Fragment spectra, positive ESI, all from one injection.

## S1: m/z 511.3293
181.052, 118 = C9H9O4+ | 182.055, 11 | 247.095, 15 | 265.143, 11 | 267.160, 1000 | 268.163, 156 | 269.164, 19 | 285.133, 20 | 301.103, 10 | 319.107, 17 | 509.260, 112
Best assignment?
Composition C26H48NaO8+; not identified further. A better scan would help confirm this. tR 3.4 min.

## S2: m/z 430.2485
81.069, 24 | 84.083, 14 | 99.043, 48 = C5H7O2+ | 102.092, 33 | 115.040, 111 = C5H7O3+ (*C(=O)CCC(=O)OC) | 116.043, 12 | 123.118, 150 = C9H15+ | 124.121, 23 | 159.066, 303 = C7H11O4+ (*CCOC(=O)CCC(=O)OC) | 160.073, 20 | 176.094, 26 | 216.126, 1000 = C10H18NO4+ | 217.129, 116 | 242.140, 57 = C12H20NO4+ | 245.074, 18 | 247.095, 16 | 262.098, 12 | 298.213, 15 | 301.136, 20 | 319.111, 33 | 427.279, 17 | 430.249, 109 = precursor
What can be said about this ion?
[M+H]+ of C21H35NO8, probably COC(=O)CCC(=O)OCCN1C(C)(C)CC(OC(=O)CCC(=O)OC)CC1(C)C. Class: Carboxylic acids and derivatives. tR 3.4 min.
Candidates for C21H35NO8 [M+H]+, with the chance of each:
- COC(=O)CCC(=O)OCCN1C(C)(C)CC(OC(=O)CCC(=O)OC)CC1(C)C (78%)
- something else (22%)

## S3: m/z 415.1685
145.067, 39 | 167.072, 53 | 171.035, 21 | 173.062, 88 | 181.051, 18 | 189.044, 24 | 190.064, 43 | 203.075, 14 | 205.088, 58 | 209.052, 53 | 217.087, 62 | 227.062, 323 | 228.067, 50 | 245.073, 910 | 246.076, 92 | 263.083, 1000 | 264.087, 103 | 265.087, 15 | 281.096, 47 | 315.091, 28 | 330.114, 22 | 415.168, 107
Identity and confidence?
Candidate ion formulas, none certain: C22H27N2O4S+ (score 0.44, explains 100%). tR 3.5 min.

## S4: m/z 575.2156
181.052, 19 = C9H9O4+ | 219.100, 11 | 233.078, 14 = C11H14NaO4+ | 249.115, 107 = C14H17O4+ | 250.118, 38 | 251.121, 28 | 277.111, 10 = C15H17O5+ | 291.134, 11 = C18H20NaO2+ | 293.137, 10 | 307.157, 27 = C17H23O5+ | 321.134, 30 | 323.149, 39 | 335.150, 12 | 337.115, 13 = C13H21O10+ | 351.179, 9 | 441.177, 13 | 443.169, 18 = C22H28NaO8+ | 495.156, 45 = C23H27O12+ (C4H9Na lost) | 496.161, 16 | 506.182, 11 | 572.328, 12 | 575.215, 1000 = precursor
Best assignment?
Likely Lyoniside, COc1cc(C2c3c(cc(OC)c(O)c3OC)CC(CO)C2COC2OCC(O)C(O)C2O)cc(OC)c1O or a close isomer (C27H36O12, [M+Na]+). A better scan would help confirm this. tR 3.3 min.
Candidates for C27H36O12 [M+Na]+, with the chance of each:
- Lyoniside, COc1cc(C2c3c(cc(OC)c(O)c3OC)CC(CO)C2COC2OCC(O)C(O)C2O)cc(OC)c1O (35%)
- something else (65%)

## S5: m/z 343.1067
105.038, 53 | 109.101, 44 = C8H13+ | 123.081, 78 = C8H11O+ | 135.082, 93 = C9H11O+ | 140.048, 132 | 143.088, 49 | 153.058, 72 | 155.110, 49 | 158.063, 44 | 163.079, 77 | 181.051, 1000 = C9H9O4+ | 182.057, 83 | 221.106, 44 | 225.112, 82 = C12H17O4+ | 341.200, 110
Which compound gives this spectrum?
Best ion formula, uncertain: C15H19O9+. A better scan would help confirm this. tR 3.4 min.
Candidates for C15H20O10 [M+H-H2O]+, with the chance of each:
- COc1cc(C(=O)OCC2OC(O)C(O)C(O)C2O)cc(OC)c1O (25%)
- Benzoic acid + 1O, 2MeO, O-Hex, COc1cc(C(=O)OC2OC(CO)C(O)C(O)C2O)cc(OC)c1O (5%)
- something else (70%)

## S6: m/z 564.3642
89.060, 547 = C4H9O2+ (*CCOCCO) | 133.087, 1000 = C6H13O3+ (*CCOCCOCCO) | 134.089, 73 | 175.100, 93 | 177.113, 442 = C8H17O4+ (*CCOCCOCCOCCO) | 181.051, 83 = C9H9O4+ | 221.144, 131 | 249.113, 282 = C14H17O4+ | 265.143, 84 = C15H21O4+ | 267.159, 322 = C15H23O4+ | 283.158, 90 | 301.100, 95 | 305.147, 78 | 307.115, 80 | 307.155, 385 = C17H23O5+ | 319.113, 182 | 321.134, 266 | 323.149, 240 | 337.107, 122 | 547.337, 344 = C24H51O13+ (NH3 lost) | 548.341, 112 | 564.364, 76 = precursor
What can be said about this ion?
[M+NH4]+ of C24H50O13, probably dodecaethylene glycol, OCCOCCOCCOCCOCCOCCOCCOCCOCCOCCOCCOCCO. Class: Organooxygen compounds. tR 3.3 min.
Candidates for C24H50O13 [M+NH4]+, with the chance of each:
- dodecaethylene glycol, OCCOCCOCCOCCOCCOCCOCCOCCOCCOCCOCCOCCO (73%)
- something else (27%)

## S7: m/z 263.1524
67.053, 46 = C5H7+ | 79.055, 93 = C6H7+ | 81.070, 107 = C6H9+ | 83.086, 253 = C6H11+ | 93.071, 60 = C7H9+ | 97.102, 597 = C7H13+ | 98.105, 47 | 107.086, 325 = C8H11+ | 109.103, 46 = C8H13+ | 117.069, 47 = C9H9+ | 125.098, 1000 = C8H13O+ | 126.099, 62 | 133.104, 46 | 135.083, 111 = C9H11O+ | 143.109, 91 | 151.112, 81 = C10H15O+ | 153.092, 100 = C9H13O2+ | 171.105, 351 | 189.114, 400 = C9H17O4+ (C3H6O2 lost) | 227.130, 266 = C12H19O4+ (2 H2O lost) | 245.072, 47 | 245.142, 116
Annotation?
A weak lead: MG 9:1;O2, C12H22O6, [M+H]+. A better scan would help confirm this. tR 3.4 min.

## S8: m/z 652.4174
89.060, 342 = C4H9O2+ | 133.088, 1000 = C6H13O3+ | 134.091, 71 | 177.114, 500 = C8H17O4+ | 221.142, 81 | 265.170, 72 | 307.154, 360 = C17H23O5+ | 309.170, 117 = C17H25O5+ | 321.137, 103 | 337.107, 73 | 337.165, 88 = C18H25O6+ | 351.181, 231 = C19H27O6+ | 352.187, 119 | 353.200, 221 | 367.180, 146 | 367.211, 226 | 369.233, 79 | 391.183, 72 = C14H31O12+ | 393.189, 73 | 635.389, 254 = C28H59O15+ (NH3 lost) | 636.390, 93 | 652.421, 115
What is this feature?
Best ion formula, uncertain: C28H62NO15+. A better scan would help confirm this. tR 3.5 min.

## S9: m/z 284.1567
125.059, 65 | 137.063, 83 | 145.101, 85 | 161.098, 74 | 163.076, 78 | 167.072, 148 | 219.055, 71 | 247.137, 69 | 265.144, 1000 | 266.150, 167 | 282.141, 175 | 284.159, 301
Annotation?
Best ion formula, uncertain: C13H24NaO5+. What was isolated is the M+1 isotope of that ion. tR 2.8 min.

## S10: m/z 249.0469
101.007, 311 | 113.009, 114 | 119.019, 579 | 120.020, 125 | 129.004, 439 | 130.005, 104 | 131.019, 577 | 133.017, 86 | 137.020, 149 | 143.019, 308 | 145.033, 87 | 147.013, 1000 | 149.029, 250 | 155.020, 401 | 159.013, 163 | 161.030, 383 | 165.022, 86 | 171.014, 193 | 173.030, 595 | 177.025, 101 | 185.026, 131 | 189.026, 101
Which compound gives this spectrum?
Precursor loses C2H4O2 to 189.026. Candidate ion formulas, none certain: C6H9N4O7+ (score 0.28, explains 92%). tR 0.2 min.

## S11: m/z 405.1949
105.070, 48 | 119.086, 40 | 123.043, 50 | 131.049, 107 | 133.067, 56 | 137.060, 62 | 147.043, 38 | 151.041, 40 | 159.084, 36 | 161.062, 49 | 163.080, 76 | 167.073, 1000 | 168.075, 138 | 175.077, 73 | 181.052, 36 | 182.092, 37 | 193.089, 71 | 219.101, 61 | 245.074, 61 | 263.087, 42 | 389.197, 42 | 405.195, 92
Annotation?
Composition C22H29O7+; not identified further. A better scan would help confirm this. Much of the strong signal is not assigned to this ion. tR 3.5 min.

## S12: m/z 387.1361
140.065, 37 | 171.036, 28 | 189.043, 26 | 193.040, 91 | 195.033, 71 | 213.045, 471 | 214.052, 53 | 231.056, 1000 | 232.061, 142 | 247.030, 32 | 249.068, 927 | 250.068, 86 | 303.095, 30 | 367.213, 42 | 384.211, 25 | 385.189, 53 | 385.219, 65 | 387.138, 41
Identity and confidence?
Likely metal adduct ion. tR 3.0 min.

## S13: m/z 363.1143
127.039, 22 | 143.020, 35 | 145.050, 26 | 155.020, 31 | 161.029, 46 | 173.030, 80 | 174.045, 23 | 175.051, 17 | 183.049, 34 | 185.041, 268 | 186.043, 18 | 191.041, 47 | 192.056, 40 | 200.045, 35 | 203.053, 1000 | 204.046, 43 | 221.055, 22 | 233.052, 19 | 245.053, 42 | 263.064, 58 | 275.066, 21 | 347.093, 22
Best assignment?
Candidate ion formulas, none certain: C12H19N4O9+ (score 0.32, explains 92%). tR 0.3 min.

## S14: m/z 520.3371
87.046, 49 = C4H7O2+ | 89.060, 564 = C4H9O2+ (*CCOCCO) | 133.087, 1000 = C6H13O3+ (*CCOCCOCCO) | 134.089, 119 | 177.114, 294 = C8H17O4+ (*CCOCCOCCOCCO) | 249.074, 44 = C13H13O5+ | 263.095, 46 | 265.110, 137 | 265.144, 89 = C15H21O4+ | 267.159, 127 = C15H23O4+ | 275.097, 65 = C8H19O10+ | 277.107, 135 = C15H17O5+ | 281.137, 96 = C15H21O5+ | 291.125, 133 | 293.138, 90 | 294.143, 50 | 295.118, 57 | 295.157, 66 | 309.164, 51 | 323.148, 46 | 503.310, 153 = C22H47O12+ (NH3 lost) | 504.312, 86
What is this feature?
[M+NH4]+ of C22H46O12, probably undecaethylene glycol, OCCOCCOCCOCCOCCOCCOCCOCCOCCOCCOCCO. Class: Organooxygen compounds. tR 3.2 min.
Candidates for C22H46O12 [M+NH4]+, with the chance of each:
- undecaethylene glycol, OCCOCCOCCOCCOCCOCCOCCOCCOCCOCCOCCO (80%)
- something else (20%)

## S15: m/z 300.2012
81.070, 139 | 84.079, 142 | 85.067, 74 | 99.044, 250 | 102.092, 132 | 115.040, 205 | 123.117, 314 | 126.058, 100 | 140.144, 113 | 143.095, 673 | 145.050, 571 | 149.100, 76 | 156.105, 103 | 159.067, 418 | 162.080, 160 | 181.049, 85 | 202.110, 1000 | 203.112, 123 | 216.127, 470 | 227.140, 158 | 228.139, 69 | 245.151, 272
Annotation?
Small ions: 140.144 C9H18N+. tR 2.9 min.

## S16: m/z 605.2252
167.070, 34 | 181.049, 32 | 189.052, 42 = C9H10NaO3+ | 249.114, 35 = C14H17O4+ | 260.104, 30 | 267.159, 38 | 291.124, 274 = C16H19O5+ | 292.123, 29 | 307.156, 41 = C17H23O5+ | 321.137, 113 = C17H21O6+ | 323.149, 109 | 337.120, 76 | 337.163, 53 | 339.147, 33 = C17H23O7+ | 339.182, 45 | 363.145, 43 | 365.140, 54 | 367.176, 41 | 444.177, 47 | 445.182, 247 | 446.189, 59 | 605.224, 1000 = precursor
Best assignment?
Ion C28H38NaO13+, likely [M+Na]+ of C28H38O13; structure open. tR 3.2 min.

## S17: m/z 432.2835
89.060, 548 = C4H9O2+ (*CCOCCO) | 133.088, 1000 = C6H13O3+ (*CCOCCOCCO) | 134.091, 81 | 177.114, 362 = C8H17O4+ (*CCOCCOCCOCCO) | 213.046, 41 | 221.140, 64 = C10H21O5+ (*CCOCCOCCOCCOCCO) | 231.056, 131 | 249.066, 123 | 283.174, 33 | 371.227, 59 = C16H35O9+ (*OCCOCCOCCOCCOCCOCCOCCOCCO) | 415.257, 231 = C18H39O10+ (NH3 lost)
Annotation?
[M+NH4]+ of C18H38O10, probably Nonaethylene glycol, OCCOCCOCCOCCOCCOCCOCCOCCOCCO. Class: Organooxygen compounds. tR 3.0 min.
Candidates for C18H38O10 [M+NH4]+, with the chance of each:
- Nonaethylene glycol, OCCOCCOCCOCCOCCOCCOCCOCCOCCO (86%)
- something else (14%)

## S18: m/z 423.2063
161.062, 64 = C10H9O2+ | 163.075, 64 = C10H11O2+ | 167.072, 1000 = C9H11O3+ | 168.074, 104 | 173.063, 74 | 174.065, 44 | 179.071, 35 | 181.090, 56 | 187.080, 38 | 193.087, 77 = C11H13O3+ | 205.090, 46 | 206.092, 43 | 218.093, 53 | 219.107, 38 | 233.119, 47 = C14H17O3+ | 235.134, 37 | 263.084, 30 | 295.140, 34 | 383.169, 49 = C19H27O8+ (C3H4 lost) | 421.188, 67 | 421.229, 46 | 423.200, 183 = precursor
Which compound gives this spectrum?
[M+H]+ of C22H30O8; best candidate, uncertain: 5,5'-Dimethoxysecoisolariciresinol, COc1cc(CC(CO)C(CO)Cc2cc(OC)c(O)c(OC)c2)cc(OC)c1O. A better scan would help confirm this. tR 3.5 min.
Candidates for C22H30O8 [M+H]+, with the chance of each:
- 5,5'-Dimethoxysecoisolariciresinol, COc1cc(CC(CO)C(CO)Cc2cc(OC)c(O)c(OC)c2)cc(OC)c1O (51%)
- COc1cc(CC(O)C(O)CC(O)CCc2cc(OC)c(O)c(OC)c2)ccc1O (3%)
- something else (46%)

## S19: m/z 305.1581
122.036, 14 | 137.061, 233 = C8H9O2+ | 138.062, 21 | 181.069, 22 = C6H13O6+ | 213.089, 21 | 305.159, 1000 = precursor
Annotation?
[M+Na]+ of C12H26O7, probably Hexaethylene glycol, OCCOCCOCCOCCOCCOCCO. Another ion of the same compound would help confirm this. tR 2.1 min.

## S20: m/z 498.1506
115.038, 46 | 133.049, 72 | 153.055, 182 = C8H9O3+ | 154.063, 150 | 167.074, 68 = C6H15O3S+ | 170.056, 120 | 185.082, 1000 = C9H13O4+ | 186.085, 115 | 194.057, 62 | 197.082, 58 = C10H13O4+ | 209.082, 72 = C11H13O4+ | 227.094, 47 | 241.142, 51 | 251.129, 70 | 263.096, 53 | 267.116, 55 | 268.072, 70 | 281.105, 58 | 281.141, 60 | 283.151, 47 | 317.089, 88 | 471.112, 45
What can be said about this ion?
Best ion formula, uncertain: C19H29N3NaO9S+. Another ion of the same compound would help confirm this. tR 2.5 min.

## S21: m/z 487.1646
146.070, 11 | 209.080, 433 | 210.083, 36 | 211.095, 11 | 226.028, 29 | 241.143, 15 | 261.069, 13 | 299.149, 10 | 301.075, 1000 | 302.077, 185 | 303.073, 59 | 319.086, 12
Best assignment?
Candidate ion formulas, none certain: C23H27N4O6S+ (score 0.08, explains 100%). tR 2.6 min.

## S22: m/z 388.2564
89.059, 617 = C4H9O2+ (*CCOCCO) | 133.086, 1000 = C6H13O3+ (*CCOCCOCCO) | 134.090, 81 | 177.114, 273 = C8H17O4+ (*CCOCCOCCOCCO) | 283.176, 70 = C12H27O7+ (*OCCOCCOCCOCCOCCOCCO) | 371.231, 105 = C16H35O9+ (NH3 lost)
Which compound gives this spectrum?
[M+NH4]+ of C16H34O9, probably Octaethylene glycol, OCCOCCOCCOCCOCCOCCOCCOCCO. Class: Organooxygen compounds. tR 2.8 min.
Candidates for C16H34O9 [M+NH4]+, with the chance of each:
- Octaethylene glycol, OCCOCCOCCOCCOCCOCCOCCOCCO (89%)
- something else (11%)

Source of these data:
Species: Homo sapiens
MS platform: maXis
Preparation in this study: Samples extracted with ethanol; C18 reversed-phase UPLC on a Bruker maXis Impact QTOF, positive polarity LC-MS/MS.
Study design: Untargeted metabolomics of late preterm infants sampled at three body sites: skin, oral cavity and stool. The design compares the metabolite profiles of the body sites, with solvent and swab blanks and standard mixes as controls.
Method: C18 RP-UPLC maXis Impact positive mode
Clinical group: healthy late preterm infant
Material: skin swab
